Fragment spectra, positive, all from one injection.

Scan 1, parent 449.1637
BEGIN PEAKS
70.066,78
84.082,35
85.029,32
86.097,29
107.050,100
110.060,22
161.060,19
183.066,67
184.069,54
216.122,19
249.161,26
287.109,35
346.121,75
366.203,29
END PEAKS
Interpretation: By mass alone: 110.060 C6H8NO+, 107.050 C7H7O+, 86.097 C5H12N+, 85.029 C4H5O2+, 84.082 C5H10N+, 70.066 C4H8N+. RT 2.5 min.

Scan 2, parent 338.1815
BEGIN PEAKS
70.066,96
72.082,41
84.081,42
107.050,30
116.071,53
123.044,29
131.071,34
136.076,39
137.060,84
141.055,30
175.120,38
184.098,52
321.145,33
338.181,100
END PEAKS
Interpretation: By mass alone: 136.076 C8H10NO+, 131.071 C6H11O3+, 123.044 C7H7O2+, 116.071 C5H10NO2+, 107.050 C7H7O+, 84.081 C5H10N+, 72.082 C4H10N+. RT 2.6 min.

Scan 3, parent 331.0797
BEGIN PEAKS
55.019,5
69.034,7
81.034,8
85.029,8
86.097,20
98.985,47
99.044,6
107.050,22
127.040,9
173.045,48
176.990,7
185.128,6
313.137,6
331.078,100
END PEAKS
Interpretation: By mass alone: 173.045 C7H9O5+, 127.040 C6H7O3+, 107.050 C7H7O+, 99.044 C5H7O2+, 86.097 C5H12N+, 85.029 C4H5O2+, 81.034 C5H5O+, 55.019 C3H3O+. RT 2.6 min.

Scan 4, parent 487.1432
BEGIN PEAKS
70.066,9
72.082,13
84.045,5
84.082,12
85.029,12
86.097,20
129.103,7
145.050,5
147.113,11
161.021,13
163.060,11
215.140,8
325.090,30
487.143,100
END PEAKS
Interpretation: By mass alone: 147.113 C6H15N2O2+, 145.050 C6H9O4+, 129.103 C6H13N2O+, 86.097 C5H12N+, 85.029 C4H5O2+, 84.082 C5H10N+, 84.045 C4H6NO+, 72.082 C4H10N+. RT 2.6 min.

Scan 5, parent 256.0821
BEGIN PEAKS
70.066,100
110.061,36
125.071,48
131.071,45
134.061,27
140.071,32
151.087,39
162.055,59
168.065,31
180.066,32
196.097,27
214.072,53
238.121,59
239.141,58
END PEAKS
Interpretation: Best ion formula, uncertain: C11H14NO6+. Confidence 0.77. RT 2.6 min.
Peak formulas, by exact mass: 70.066: C4H8N+ | 110.061: C6H8NO+ | 131.071: C6H11O3+ | 134.061: C8H8NO+ | 140.071: C7H10NO2+ | 162.055: C9H8NO2+ loss of C2H6O4 | 180.066: C9H10NO3+ loss of C2H4O3 | 214.072: C9H12NO5+ loss of C2H2O

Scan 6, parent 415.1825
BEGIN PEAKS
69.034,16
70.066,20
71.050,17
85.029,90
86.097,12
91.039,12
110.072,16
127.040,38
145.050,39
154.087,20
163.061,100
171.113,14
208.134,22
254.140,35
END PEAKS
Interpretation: By mass alone: 154.087 C8H12NO2+, 127.040 C6H7O3+, 110.072 C5H8N3+, 91.039 C3H7O3+, 86.097 C5H12N+, 85.029 C4H5O2+. RT 2.6 min.

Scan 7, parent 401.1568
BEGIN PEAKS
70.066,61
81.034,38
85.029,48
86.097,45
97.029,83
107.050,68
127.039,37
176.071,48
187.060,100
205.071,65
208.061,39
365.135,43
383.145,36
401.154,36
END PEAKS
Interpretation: By mass alone: 127.039 C6H7O3+, 107.050 C7H7O+, 97.029 C5H5O2+, 86.097 C5H12N+, 85.029 C4H5O2+, 81.034 C5H5O+. RT 2.6 min.

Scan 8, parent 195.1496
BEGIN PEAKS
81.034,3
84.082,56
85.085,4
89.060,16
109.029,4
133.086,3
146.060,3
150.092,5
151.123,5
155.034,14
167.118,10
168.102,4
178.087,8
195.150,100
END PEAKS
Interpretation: Best ion formula, uncertain: C11H19N2O+. Confidence 0.82. RT 2.6 min.
Peak formulas, by exact mass: 81.034: C5H5O+ | 84.082: C5H10N+ | 150.092: C9H12NO+ loss of C2H7N | 151.123: C9H15N2+ loss of C2H4O | 167.118: C9H15N2O+ loss of C2H4 | 195.150: C11H19N2O+ precursor

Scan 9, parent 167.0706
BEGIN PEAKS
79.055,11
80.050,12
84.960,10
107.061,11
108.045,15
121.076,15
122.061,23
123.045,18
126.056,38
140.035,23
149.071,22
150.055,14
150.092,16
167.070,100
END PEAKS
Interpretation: By mass alone: 126.056 C6H8NO2+, 123.045 C7H7O2+, 122.061 C7H8NO+, 121.076 C7H9N2+, 108.045 C6H6NO+, 107.061 C6H7N2+, 79.055 C6H7+. RT 2.6 min.

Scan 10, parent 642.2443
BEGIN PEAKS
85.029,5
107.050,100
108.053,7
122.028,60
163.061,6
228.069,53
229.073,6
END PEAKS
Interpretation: By mass alone: 163.061 C6H11O5+, 107.050 C7H7O+. RT 2.6 min.

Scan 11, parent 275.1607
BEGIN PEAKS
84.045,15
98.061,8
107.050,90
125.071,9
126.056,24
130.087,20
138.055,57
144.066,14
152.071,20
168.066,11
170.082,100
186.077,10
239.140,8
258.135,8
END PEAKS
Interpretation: Best ion formula, uncertain: C12H23N2O5+. Confidence 0.86. RT 2.6 min.
Peak formulas, by exact mass: 84.045: C4H6NO+ | 98.061: C5H8NO+ | 107.050: C7H7O+ | 125.071: C6H9N2O+ | 126.056: C6H8NO2+ | 130.087: C6H12NO2+ | 138.055: C7H8NO2+ | 144.066: C6H10NO3+ | 170.082: C8H12NO3+ | 186.077: C8H12NO4+ loss of C4H11NO | 239.140: C12H19N2O3+ loss of 2 H2O | 258.135: C12H20NO5+ loss of NH3

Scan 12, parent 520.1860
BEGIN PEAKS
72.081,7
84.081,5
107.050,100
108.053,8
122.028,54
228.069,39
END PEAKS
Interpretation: Best ion formula, uncertain: C22H34NO11S+. Confidence 0.50. RT 2.6 min.
Peak formulas, by exact mass: 72.081: C4H10N+ | 84.081: C5H10N+ | 107.050: C7H7O+ | 122.028: C3H8NO2S+ | 228.069: C10H14NO3S+

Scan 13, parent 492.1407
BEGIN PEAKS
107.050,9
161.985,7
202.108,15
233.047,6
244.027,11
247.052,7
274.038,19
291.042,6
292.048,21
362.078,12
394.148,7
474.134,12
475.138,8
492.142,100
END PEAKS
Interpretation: By mass alone: 107.050 C7H7O+. RT 2.6 min.

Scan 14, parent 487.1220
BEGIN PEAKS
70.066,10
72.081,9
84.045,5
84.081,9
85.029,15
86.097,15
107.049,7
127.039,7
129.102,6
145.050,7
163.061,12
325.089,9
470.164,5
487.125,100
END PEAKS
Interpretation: By mass alone: 163.061 C6H11O5+, 129.102 C6H13N2O+, 127.039 C6H7O3+, 107.049 C7H7O+, 86.097 C5H12N+, 85.029 C4H5O2+, 84.081 C5H10N+, 84.045 C4H6NO+, 72.081 C4H10N+. RT 2.6 min.

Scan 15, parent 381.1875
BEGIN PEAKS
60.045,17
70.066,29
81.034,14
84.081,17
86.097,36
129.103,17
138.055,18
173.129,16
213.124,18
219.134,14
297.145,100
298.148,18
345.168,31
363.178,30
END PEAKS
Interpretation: Likely formula C15H28N2O9 ([M+H]+, ion C15H29N2O9+). Confidence 0.81. RT 2.7 min.
Peak formulas, by exact mass: 60.045: C2H6NO+ | 70.066: C4H8N+ | 81.034: C5H5O+ | 84.081: C5H10N+ | 86.097: C5H12N+ | 129.103: C6H13N2O+ | 138.055: C7H8NO2+ | 173.129: C8H17N2O2+ | 213.124: C10H17N2O3+ | 219.134: C9H19N2O4+ | 297.145: C14H21N2O5+ loss of CH8O4 | 345.168: C15H25N2O7+ loss of 2 H2O | 363.178: C15H27N2O8+ loss of H2O

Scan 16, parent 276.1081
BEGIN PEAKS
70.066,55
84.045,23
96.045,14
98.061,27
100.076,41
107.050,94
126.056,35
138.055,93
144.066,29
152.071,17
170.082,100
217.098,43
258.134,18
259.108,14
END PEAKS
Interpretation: Best ion formula, uncertain: C11H18NO7+. Confidence 0.81. RT 2.7 min.
Peak formulas, by exact mass: 70.066: C4H8N+ | 84.045: C4H6NO+ | 96.045: C5H6NO+ | 98.061: C5H8NO+ | 100.076: C5H10NO+ | 107.050: C7H7O+ | 126.056: C6H8NO2+ | 138.055: C7H8NO2+ | 144.066: C6H10NO3+ | 152.071: C8H10NO2+ | 170.082: C8H12NO3+
Structure candidates for C11H17NO7 [M+H]+, most likely first: C=CC(=O)N(C(C)=O)C1C(O)OC(CO)C(O)C1O 0.10 | CC(O)=NC1C2OCC(O2)C(O)C1OC(C)C(=O)O 0.06 | something else 0.84

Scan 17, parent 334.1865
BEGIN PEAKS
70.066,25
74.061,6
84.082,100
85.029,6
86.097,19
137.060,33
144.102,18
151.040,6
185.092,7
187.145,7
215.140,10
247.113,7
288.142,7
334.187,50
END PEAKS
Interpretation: Best ion formula, uncertain: C15H28NO7+. The call may need more than this one scan. Confidence 0.57. RT 2.7 min.
Peak formulas, by exact mass: 85.029: C4H5O2+ | 137.060: C8H9O2+ | 151.040: C8H7O3+ | 334.187: C15H28NO7+ precursor

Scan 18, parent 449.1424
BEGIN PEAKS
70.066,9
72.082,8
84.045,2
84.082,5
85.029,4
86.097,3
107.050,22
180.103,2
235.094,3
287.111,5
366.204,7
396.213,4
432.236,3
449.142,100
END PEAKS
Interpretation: By mass alone: 107.050 C7H7O+, 86.097 C5H12N+, 85.029 C4H5O2+, 84.082 C5H10N+, 84.045 C4H6NO+, 72.082 C4H10N+, 70.066 C4H8N+. RT 2.7 min.

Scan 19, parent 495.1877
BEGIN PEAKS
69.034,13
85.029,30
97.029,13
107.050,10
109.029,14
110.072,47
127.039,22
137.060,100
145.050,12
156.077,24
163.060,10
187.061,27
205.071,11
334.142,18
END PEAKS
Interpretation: Best ion formula, uncertain: C24H31O11+. Confidence 0.51. RT 2.7 min.
Peak formulas, by exact mass: 69.034: C4H5O+ | 85.029: C4H5O2+ | 97.029: C5H5O2+ | 107.050: C7H7O+ | 109.029: C6H5O2+ | 127.039: C6H7O3+ | 137.060: C8H9O2+ | 145.050: C6H9O4+ | 163.060: C6H11O5+ | 187.061: C8H11O5+ | 205.071: C8H13O6+ | 334.142: C18H22O6+•

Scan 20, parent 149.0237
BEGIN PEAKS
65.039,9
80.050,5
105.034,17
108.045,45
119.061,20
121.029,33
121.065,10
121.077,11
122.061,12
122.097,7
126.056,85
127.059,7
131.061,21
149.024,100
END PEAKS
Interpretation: Best ion formula, uncertain: C8H5O3+. May be an in-source fragment. RT 2.7 min.

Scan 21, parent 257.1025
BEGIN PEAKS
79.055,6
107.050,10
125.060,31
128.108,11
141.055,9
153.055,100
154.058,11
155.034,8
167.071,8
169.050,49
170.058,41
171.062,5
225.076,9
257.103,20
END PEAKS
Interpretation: Likely formula C12H16O6 ([M+H]+, ion C12H17O6+). Confidence 0.78. RT 2.7 min.
Peak formulas, by exact mass: 79.055: C6H7+ | 107.050: C7H7O+ | 125.060: C7H9O2+ | 141.055: C7H9O3+ | 153.055: C8H9O3+ | 155.034: C7H7O4+ | 167.071: C9H11O3+ loss of C3H6O3 | 169.050: C8H9O4+ loss of C4H8O2 | 170.058: C8H10O4+• | 225.076: C11H13O5+ loss of CH4O | 257.103: C12H17O6+ precursor

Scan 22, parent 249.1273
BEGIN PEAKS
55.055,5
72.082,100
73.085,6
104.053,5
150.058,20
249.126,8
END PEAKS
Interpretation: [M+H]+ of C10H20N2O3S; probably CSCCC(NC(=O)C(N)C(C)C)C(=O)O or a near isomer. Confidence 0.74. RT 2.7 min.
Peak formulas, by exact mass: 55.055: C4H7+ | 72.082: C4H10N+ | 104.053: C4H10NS+ | 150.058: C5H12NO2S+ loss of C5H9NO | 249.126: C10H21N2O3S+ precursor
Structure candidates for C10H20N2O3S [M+H]+, most likely first: CSCCC(NC(=O)C(N)C(C)C)C(=O)O 0.74 | something else 0.26

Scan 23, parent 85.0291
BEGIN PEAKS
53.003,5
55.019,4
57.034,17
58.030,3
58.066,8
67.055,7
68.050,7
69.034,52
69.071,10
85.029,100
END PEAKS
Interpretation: Best ion formula, uncertain: C4H5O2+. RT 2.7 min.

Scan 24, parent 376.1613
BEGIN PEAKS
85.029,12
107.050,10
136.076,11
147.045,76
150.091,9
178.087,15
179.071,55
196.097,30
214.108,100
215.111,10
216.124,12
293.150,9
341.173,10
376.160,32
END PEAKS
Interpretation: Likely formula C16H25NO9 ([M+H]+, ion C16H26NO9+). Confidence 0.79. RT 2.7 min.
Peak formulas, by exact mass: 85.029: C4H5O2+ | 107.050: C7H7O+ | 136.076: C8H10NO+ | 147.045: C9H7O2+ | 150.091: C9H12NO+ | 178.087: C10H12NO2+ | 179.071: C10H11O3+ | 196.097: C10H14NO3+ | 214.108: C10H16NO4+ | 216.124: C10H18NO4+ | 376.160: C16H26NO9+ precursor

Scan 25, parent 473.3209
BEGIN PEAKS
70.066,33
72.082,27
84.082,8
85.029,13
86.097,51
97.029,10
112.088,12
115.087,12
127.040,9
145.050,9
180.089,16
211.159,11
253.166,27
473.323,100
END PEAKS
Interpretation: By mass alone: 145.050 C6H9O4+, 127.040 C6H7O3+, 115.087 C5H11N2O+, 112.088 C5H10N3+, 97.029 C5H5O2+, 86.097 C5H12N+, 85.029 C4H5O2+, 84.082 C5H10N+, 72.082 C4H10N+. RT 2.7 min.

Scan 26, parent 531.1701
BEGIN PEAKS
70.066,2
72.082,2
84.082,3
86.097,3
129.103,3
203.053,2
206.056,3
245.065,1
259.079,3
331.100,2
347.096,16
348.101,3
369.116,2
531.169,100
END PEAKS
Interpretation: By mass alone: 129.103 C6H13N2O+, 84.082 C5H10N+, 72.082 C4H10N+, 70.066 C4H8N+. RT 2.7 min.

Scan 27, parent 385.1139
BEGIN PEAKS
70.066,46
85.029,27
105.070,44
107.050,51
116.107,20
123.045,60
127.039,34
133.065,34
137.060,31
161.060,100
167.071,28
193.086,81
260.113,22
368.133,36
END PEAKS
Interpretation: By mass alone: 133.065 C9H9O+, 127.039 C6H7O3+, 123.045 C7H7O2+, 116.107 C6H14NO+, 107.050 C7H7O+, 105.070 C8H9+, 85.029 C4H5O2+. Ranked ion formulas (unconfirmed): C14H23N2NaO7P+ (score 0.12, explains 82%). RT 2.7 min.

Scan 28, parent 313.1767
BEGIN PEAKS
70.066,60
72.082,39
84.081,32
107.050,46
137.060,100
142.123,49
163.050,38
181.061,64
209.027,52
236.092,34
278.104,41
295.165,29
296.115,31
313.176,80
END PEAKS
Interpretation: Best ion formula, uncertain: C15H25N2O5+. Another ion of the same compound would help confirm this. Confidence 0.83. RT 2.7 min.
Peak formulas, by exact mass: 70.066: C4H8N+ | 72.082: C4H10N+ | 84.081: C5H10N+ | 107.050: C7H7O+ | 137.060: C8H9O2+ | 142.123: C8H16NO+ | 163.050: C8H7N2O2+ | 181.061: C8H9N2O3+ | 313.176: C15H25N2O5+ precursor

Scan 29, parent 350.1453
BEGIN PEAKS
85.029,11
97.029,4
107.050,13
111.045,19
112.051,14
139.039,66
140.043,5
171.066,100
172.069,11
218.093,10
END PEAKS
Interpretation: Tentatively COc1ccc(O)c(OC2OC(CO)C(O)C(O)C2O)c1OC or a related isomer (C14H20O9, [M+NH4]+). Confidence 0.51. RT 2.7 min.
Peak formulas, by exact mass: 85.029: C4H5O2+ | 97.029: C5H5O2+ | 107.050: C7H7O+ | 111.045: C6H7O2+ | 139.039: C7H7O3+ | 171.066: C8H11O4+
Structure candidates for C14H20O9 [M+NH4]+, most likely first: Koaburaside, COc1cc(OC2OC(CO)C(O)C(O)C2O)cc(OC)c1O 0.23 | Leonuriside A, COc1cc(O)cc(OC)c1OC1OC(CO)C(O)C(O)C1O 0.10 | COc1ccc(O)c(OC2OC(CO)C(O)C(O)C2O)c1OC 0.05 | something else 0.62

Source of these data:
Organism: Cyrtopodium glutiniferum
Mass spectrometer: Q Exactive Plus
Preparation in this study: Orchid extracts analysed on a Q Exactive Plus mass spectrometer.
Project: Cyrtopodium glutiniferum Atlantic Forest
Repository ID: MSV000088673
